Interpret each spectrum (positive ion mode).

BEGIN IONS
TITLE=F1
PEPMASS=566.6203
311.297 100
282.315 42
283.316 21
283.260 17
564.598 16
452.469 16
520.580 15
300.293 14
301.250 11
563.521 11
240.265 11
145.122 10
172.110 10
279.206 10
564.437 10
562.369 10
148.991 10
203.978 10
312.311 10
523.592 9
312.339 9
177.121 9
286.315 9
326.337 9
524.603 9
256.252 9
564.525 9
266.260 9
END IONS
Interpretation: Best ion formula, uncertain: C38H80NO+. A better scan would help confirm this. Some main peaks are unassigned, so the spectrum may be mixed. Retention time: 715 s.

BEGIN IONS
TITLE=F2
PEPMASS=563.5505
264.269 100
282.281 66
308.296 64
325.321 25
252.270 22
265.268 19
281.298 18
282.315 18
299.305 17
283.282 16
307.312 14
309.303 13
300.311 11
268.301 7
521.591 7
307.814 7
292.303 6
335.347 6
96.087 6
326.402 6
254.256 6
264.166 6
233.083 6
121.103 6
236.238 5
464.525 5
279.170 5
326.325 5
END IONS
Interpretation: Best ion formula, uncertain: C36H71N2O2+. Retention time: 727 s.
Annotated peaks: 236.238 = C16H30N+ | 252.270 = C17H34N+ | 264.269 = C18H34N+ | 268.301 = C18H38N+ | 282.281 = C18H36NO+ | 282.315 = C19H40N+ | 299.305 = C18H39N2O+ | 307.312 = C20H39N2+ | 308.296 = C20H38NO+ | 325.321 = C20H41N2O+

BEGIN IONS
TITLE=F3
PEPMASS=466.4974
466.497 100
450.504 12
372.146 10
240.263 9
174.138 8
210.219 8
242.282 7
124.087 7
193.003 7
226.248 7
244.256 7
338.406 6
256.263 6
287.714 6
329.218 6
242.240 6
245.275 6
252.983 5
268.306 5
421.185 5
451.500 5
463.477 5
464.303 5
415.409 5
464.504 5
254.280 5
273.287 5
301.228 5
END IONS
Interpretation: Best ion formula, uncertain: C31H64NO+. Retention time: 744 s.

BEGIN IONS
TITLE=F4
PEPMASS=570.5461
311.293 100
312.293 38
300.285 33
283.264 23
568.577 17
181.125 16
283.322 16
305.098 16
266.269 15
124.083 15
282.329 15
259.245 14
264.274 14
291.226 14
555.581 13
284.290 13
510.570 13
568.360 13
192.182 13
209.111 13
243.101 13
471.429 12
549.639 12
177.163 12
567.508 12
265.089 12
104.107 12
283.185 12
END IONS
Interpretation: Best ion formula, uncertain: C35H72NO4+. Retention time: 746 s.

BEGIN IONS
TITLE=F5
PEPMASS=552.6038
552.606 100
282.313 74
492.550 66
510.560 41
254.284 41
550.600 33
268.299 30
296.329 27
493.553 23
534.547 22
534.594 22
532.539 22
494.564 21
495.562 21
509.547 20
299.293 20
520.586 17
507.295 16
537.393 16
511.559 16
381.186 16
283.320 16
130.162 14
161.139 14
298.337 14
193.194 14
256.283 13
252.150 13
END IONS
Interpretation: Best ion formula, uncertain: C37H78NO+. A better scan would help confirm this. Retention time: 753 s.

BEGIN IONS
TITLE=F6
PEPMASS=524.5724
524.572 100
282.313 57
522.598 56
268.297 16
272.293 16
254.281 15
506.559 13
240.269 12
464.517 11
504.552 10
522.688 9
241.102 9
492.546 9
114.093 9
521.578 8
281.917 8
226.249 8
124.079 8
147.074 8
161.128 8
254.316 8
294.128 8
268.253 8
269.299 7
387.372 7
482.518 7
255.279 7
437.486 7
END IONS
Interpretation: Mass differences fit H2O to 506.559, CH4O to 492.546. Formula: undetermined. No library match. Retention time: 762 s.

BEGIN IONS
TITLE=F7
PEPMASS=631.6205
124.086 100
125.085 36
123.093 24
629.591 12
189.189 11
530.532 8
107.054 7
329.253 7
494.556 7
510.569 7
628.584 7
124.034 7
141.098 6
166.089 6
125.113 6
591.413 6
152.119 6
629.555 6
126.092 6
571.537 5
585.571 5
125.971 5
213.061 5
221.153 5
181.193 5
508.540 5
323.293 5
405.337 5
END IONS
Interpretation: Low-mass fragments fit 126.092 C7H12NO+, 124.086 C6H10N3+. Formula: undetermined. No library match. Retention time: 762 s.

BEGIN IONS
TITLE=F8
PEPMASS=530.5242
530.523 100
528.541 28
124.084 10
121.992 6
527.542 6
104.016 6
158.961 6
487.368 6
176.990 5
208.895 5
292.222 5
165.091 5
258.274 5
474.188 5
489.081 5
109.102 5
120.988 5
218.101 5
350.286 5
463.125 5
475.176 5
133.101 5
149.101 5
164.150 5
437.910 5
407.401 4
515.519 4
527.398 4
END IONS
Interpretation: Low-mass fragments fit 133.101 C10H13+, 109.102 C8H13+. Formula: undetermined. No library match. Retention time: 763 s.

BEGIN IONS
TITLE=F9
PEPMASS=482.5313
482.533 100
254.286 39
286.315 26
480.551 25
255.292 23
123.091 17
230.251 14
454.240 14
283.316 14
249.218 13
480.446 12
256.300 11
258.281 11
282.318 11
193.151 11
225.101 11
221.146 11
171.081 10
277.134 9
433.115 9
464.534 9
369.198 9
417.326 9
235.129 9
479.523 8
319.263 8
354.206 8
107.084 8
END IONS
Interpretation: Ion formula C32H68NO+; adduct and structure open. A better scan would help confirm this. Retention time: 771 s.

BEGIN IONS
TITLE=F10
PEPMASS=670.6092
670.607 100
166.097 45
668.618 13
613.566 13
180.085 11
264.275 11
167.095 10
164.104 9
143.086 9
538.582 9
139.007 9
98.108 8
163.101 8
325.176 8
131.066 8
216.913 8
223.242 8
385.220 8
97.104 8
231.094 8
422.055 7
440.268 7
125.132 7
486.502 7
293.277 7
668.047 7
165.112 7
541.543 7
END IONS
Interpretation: Best ion formula, uncertain: C42H81NNaO3+. Another ion of the same compound would help confirm this. Retention time: 773 s.

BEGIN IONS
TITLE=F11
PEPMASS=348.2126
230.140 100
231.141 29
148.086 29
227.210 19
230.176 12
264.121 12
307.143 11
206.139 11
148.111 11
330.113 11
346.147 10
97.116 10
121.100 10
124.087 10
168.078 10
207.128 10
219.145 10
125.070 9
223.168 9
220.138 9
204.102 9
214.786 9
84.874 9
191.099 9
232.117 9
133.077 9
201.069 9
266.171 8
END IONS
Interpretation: Low-mass fragments fit 148.086 C8H10N3+, 121.100 C9H13+. Ranked ion formulas (unconfirmed): C15H30N3O6+ (score 0.11, explains 63%). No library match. Retention time: 785 s.

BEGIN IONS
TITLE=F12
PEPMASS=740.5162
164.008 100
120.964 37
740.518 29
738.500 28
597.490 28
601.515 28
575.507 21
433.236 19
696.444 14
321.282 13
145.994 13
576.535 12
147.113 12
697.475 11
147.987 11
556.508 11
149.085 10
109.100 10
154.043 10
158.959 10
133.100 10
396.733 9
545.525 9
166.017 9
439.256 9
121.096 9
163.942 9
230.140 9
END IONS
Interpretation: Tentatively the lipid PE 34:1 (C39H76NO8P, [M+Na]+). A better scan would help confirm this. Retention time: 785 s.
Annotated peaks: 109.100 = C8H13+ | 164.008 = C2H8NNaO4P+ | 433.236 = C21H38O7P+ | 439.256 = C22H41NaO5P+ | 545.525 = C35H70NaO2+ | 601.515 = C37H70NaO4+ | 697.475 = C37H71NaO8P+ (loss of C2H5N) | 740.518 = C39H76NNaO8P+ (precursor)

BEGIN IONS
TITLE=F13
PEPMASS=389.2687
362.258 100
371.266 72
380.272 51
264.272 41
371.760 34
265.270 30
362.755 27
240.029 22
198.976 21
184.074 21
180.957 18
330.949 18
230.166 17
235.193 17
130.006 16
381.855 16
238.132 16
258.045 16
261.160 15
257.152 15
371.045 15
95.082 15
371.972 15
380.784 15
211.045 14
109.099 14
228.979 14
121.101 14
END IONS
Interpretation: Best ion formula, uncertain: C24H37O4+. Some main peaks are unassigned, so the spectrum may be mixed. Retention time: 797 s.

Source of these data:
Species named by the depositors: Pseudomonas aeruginosa group
Acquired on: maXis
Health: cystic fibrosis
Material: sputum culture in artificial CF medium
Setting: pH 8
Title: WinCF pH Experiments
